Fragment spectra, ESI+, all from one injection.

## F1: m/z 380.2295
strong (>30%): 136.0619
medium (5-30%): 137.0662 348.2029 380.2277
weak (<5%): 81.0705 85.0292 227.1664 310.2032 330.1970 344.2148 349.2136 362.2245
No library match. No confident formula. Neutral losses: CH4O to 348.2029. Retention 2.8 min.

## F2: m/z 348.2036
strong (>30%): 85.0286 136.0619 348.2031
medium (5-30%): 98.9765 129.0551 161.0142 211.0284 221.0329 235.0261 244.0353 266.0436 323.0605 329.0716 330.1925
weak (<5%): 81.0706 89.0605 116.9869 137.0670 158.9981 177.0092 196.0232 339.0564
Ion C17H26N5O3+, likely [M+H]+ of C17H25N5O3; structure open. This scan alone may not settle the call. Confidence 0.76. Retention 2.8 min.
Peak assignments: 85.0286 C4H5O2+; 129.0551 C6H9O3+; 136.0619 C5H6N5+; 330.1925 C17H24N5O2+; 348.2031 C17H26N5O3+ precursor

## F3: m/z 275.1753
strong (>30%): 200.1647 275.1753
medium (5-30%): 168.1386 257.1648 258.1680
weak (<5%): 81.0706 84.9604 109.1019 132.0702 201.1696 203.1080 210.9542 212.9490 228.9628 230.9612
The ion is C16H23N2O2+. Retention 2.9 min.

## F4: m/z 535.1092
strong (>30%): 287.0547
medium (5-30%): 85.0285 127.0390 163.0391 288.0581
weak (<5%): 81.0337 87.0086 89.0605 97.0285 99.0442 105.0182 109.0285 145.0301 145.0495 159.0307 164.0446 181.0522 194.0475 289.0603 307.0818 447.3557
[M+H]+ of C24H22O14; a weak lead is UNII-Y21Y84KXUM, O=C(O)CC(=O)OCC1OC(Oc2c(-c3ccc(O)cc3)oc3cc(O)cc(O)c3c2=O)C(O)C(O)C1O or something close to it. Class: Flavonoids. Confidence 0.67. Retention 2.9 min.
Peak assignments: 85.0285 C4H5O2+; 127.0390 C6H7O3+; 163.0391 C9H7O3+; 287.0547 C15H11O6+
Ranked candidates for C24H22O14 [M+H]+: UNII-Y21Y84KXUM, O=C(O)CC(=O)OCC1OC(Oc2c(-c3ccc(O)cc3)oc3cc(O)cc(O)c3c2=O)C(O)C(O)C1O, p=0.67; other, p=0.33

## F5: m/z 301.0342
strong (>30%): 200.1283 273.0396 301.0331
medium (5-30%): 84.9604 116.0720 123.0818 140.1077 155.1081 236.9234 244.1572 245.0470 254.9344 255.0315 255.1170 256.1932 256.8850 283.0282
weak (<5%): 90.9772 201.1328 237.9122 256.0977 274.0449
Tentative composition C15H9O7+. Much of the strong signal is not assigned to this ion. Retention 3.0 min.

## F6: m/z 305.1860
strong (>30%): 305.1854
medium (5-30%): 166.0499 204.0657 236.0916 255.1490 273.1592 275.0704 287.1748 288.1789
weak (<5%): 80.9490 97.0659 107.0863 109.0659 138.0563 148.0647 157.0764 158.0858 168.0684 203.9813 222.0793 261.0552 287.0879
Tentative composition C17H25N2O3+. Another ion of the same compound would help confirm this. Confidence 0.57. Retention 3.0 min.
Peak assignments: 157.0764 C10H9N2+; 166.0499 C8H8NO3+; 204.0657 C11H10NO3+; 255.1490 C16H19N2O+; 273.1592 C16H21N2O2+; 287.1748 C17H23N2O2+; 305.1854 C17H25N2O3+ precursor

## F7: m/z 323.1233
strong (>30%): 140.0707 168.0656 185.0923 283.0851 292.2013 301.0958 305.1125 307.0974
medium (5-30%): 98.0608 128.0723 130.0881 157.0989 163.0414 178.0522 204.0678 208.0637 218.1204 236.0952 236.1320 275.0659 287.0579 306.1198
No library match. No confident formula. Neutral losses: H2O to 305.1125. Small ions: 140.0707 C7H10NO2+, 98.0608 C5H8NO+. Retention 3.0 min.

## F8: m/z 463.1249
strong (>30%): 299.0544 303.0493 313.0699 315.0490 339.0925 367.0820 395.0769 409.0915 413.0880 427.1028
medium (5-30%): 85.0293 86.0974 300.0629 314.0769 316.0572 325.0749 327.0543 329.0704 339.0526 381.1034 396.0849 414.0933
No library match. No confident formula. Neutral losses: 2 H2O to 427.1028, 3 H2O to 409.0915. Small ions: 86.0974 C5H12N+, 85.0293 C4H5O2+. Retention 3.0 min.

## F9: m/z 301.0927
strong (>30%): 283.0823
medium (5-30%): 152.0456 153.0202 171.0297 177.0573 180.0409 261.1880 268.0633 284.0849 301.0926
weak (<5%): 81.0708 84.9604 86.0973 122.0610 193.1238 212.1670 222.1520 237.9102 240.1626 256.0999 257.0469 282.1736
Tentative composition C14H13N4O4+. Confidence 0.67. Retention 3.0 min.
Peak assignments: 122.0610 C7H8NO+; 152.0456 C6H6N3O2+; 180.0409 C7H6N3O3+; 283.0823 C14H11N4O3+; 301.0926 C14H13N4O4+ precursor

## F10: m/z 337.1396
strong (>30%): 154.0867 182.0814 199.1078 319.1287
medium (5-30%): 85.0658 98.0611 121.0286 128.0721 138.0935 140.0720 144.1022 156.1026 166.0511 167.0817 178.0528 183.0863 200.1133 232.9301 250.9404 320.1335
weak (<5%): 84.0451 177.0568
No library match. Formula candidates: C16H21N2O6+, score 0.83. The first would be C16H20N2O6 as [M+H]+. If C16H21N2O6+: peaks explained: 319.1287 C16H19N2O5+, 199.1078 C9H15N2O3+, 182.0814 C9H12NO3+, 167.0817 C8H11N2O2+, 156.1026 C8H14NO2+, 154.0867 C8H12NO2+, 144.1022 C7H14NO2+, 121.0286 C7H5O2+. Neutral losses: H2O to 319.1287. Retention 3.1 min.

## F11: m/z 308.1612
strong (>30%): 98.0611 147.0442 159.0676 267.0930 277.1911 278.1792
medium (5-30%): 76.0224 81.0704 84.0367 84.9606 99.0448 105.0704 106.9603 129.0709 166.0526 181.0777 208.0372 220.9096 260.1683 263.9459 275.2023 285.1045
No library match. No confident formula. Small ions: 105.0704 C8H9+, 99.0448 C5H7O2+, 81.0704 C6H9+. Retention 3.1 min.

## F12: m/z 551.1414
strong (>30%): 85.0286 153.0185 177.0549 303.0854
medium (5-30%): 81.0342 87.0087 97.0284 105.0196 109.0289 127.0392 145.0513 159.0309 171.0293 179.0356 195.0288 219.0310 261.0443 303.0541 304.0891
weak (<5%): 99.0449 145.0303 369.1045
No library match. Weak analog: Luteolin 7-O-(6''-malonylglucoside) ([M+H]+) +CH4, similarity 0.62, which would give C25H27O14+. No confident formula. Small ions: 127.0392 C6H7O3+, 109.0289 C6H5O2+, 85.0286 C4H5O2+, 81.0342 C5H5O+. Retention 3.1 min.

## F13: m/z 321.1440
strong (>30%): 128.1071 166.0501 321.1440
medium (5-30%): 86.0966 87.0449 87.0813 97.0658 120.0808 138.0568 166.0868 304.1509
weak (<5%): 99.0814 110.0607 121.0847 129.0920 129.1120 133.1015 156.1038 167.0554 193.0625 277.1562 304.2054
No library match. Formula candidates: C16H21N2O5+, score 0.39. Small ions: 128.1071 C7H14NO+, 120.0808 C8H10N+, 110.0607 C6H8NO+, 87.0813 C5H11O+, 87.0449 C4H7O2+, 86.0966 C5H12N+. Retention 3.2 min.

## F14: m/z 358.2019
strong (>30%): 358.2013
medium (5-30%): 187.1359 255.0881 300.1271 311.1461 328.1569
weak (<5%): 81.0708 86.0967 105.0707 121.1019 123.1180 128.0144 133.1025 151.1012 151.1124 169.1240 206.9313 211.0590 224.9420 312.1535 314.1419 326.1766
Tentative composition C21H28NO4+. Retention 3.2 min.

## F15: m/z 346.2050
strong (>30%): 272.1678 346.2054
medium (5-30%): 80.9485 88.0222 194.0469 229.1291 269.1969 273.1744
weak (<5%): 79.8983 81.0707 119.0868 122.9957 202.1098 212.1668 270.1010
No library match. Formula candidates: C17H32NO4S+, score 0.19. Small ions: 81.0707 C6H9+. Retention 3.2 min.

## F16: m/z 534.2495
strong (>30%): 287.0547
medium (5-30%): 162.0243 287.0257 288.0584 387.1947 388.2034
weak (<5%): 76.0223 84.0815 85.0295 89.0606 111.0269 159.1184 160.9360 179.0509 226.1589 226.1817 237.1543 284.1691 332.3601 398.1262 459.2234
Ion C23H40N3O9S+, likely [M+H]+ of C23H39N3O9S; structure open. This scan alone may not settle the call. Confidence 0.78. Retention 3.3 min.
Peak assignments: 387.1947 C18H31N2O5S+

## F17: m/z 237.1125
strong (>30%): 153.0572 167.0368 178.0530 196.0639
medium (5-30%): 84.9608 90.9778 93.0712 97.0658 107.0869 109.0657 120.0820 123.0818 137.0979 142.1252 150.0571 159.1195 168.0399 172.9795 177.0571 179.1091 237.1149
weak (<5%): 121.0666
Tentative composition C13H17O4+. May be an in-source fragment. Much of the strong signal is not assigned to this ion. Retention 3.4 min.

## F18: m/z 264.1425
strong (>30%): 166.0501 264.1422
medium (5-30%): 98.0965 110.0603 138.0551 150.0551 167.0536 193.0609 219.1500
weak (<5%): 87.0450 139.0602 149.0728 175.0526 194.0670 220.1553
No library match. No confident formula. Small ions: 110.0603 C6H8NO+, 98.0965 C6H12N+. Retention 3.4 min.

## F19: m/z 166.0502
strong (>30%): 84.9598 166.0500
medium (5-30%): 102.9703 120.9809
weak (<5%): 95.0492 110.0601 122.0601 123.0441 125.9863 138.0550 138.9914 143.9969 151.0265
Tentative composition C8H8NO3+. May be an in-source fragment. Retention 3.4 min.

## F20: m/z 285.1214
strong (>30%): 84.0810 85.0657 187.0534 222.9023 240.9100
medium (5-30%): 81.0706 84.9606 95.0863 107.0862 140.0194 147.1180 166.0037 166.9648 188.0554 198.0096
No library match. No confident formula. Small ions: 107.0862 C8H11+, 95.0863 C7H11+, 85.0657 C5H9O+, 84.0810 C5H10N+, 81.0706 C6H9+. Retention 3.4 min.

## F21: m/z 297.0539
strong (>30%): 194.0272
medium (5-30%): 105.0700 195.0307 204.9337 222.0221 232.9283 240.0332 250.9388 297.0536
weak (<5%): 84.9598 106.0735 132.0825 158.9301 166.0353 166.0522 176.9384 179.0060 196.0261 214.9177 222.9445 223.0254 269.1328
Tentative composition C12H13N2O5S+. Confidence 0.68. Retention 3.4 min.
Peak assignments: 105.0700 C8H9+; 194.0272 C9H8NO2S+; 222.0221 C10H8NO3S+; 240.0332 C10H10NO4S+; 297.0536 C12H13N2O5S+ precursor

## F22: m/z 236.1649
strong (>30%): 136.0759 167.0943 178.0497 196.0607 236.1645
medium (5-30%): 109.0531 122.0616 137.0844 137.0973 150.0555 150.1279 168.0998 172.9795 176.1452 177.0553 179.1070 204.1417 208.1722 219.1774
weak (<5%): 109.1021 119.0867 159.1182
Ion C14H22NO2+, likely [M+H]+ of C14H21NO2; structure open. This scan alone may not settle the call. Confidence 0.75. Retention 3.4 min.
Peak assignments: 109.1021 C8H13+; 136.0759 C8H10NO+; 137.0844 C8H11NO+•; 150.0555 C8H8NO2+; 150.1279 C10H16N+; 167.0943 C9H13NO2+•; 179.1070 C11H15O2+; 236.1645 C14H22NO2+ precursor

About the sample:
Organism: Zea mays with Bacillus subtilis
MS platform: Q-Exactive
Preparation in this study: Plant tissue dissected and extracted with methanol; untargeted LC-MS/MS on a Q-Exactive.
Material: corn plant tissue
Treatment: Bacillus subtilis inoculation
Extract: methanol
Study: Corn-Bacillus Interaction V
